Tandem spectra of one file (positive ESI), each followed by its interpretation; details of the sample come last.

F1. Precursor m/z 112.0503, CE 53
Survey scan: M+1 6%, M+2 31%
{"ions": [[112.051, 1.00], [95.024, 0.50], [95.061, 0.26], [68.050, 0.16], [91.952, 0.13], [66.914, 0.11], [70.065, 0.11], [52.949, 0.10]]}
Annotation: Ion C4H6N3O+, likely [M+H]+ of C4H5N3O; structure open. RT = 21.9 min

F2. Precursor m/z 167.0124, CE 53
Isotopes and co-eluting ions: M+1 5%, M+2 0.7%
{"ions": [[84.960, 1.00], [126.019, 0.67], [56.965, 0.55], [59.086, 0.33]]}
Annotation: Likely inorganic or metal-containing ion. A better scan would help confirm this. RT = 21.9 min

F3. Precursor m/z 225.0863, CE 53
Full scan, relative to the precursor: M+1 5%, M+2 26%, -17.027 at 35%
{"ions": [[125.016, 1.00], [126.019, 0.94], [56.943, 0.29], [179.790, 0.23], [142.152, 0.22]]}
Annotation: The ion is C12H15ClNO+. The selected precursor is its M+1 isotope peak. RT = 21.9 min

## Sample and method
Source: Rattus norvegicus
Instrument: Thermo Q Exactive Orbitrap
Preparation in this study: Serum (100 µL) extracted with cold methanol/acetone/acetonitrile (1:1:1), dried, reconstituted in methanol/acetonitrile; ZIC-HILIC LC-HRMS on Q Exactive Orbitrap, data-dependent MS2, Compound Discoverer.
Treatment: vehicle (saline)
Health: control (group housed)
Material: serum
Time: 3 weeks treatment
Sample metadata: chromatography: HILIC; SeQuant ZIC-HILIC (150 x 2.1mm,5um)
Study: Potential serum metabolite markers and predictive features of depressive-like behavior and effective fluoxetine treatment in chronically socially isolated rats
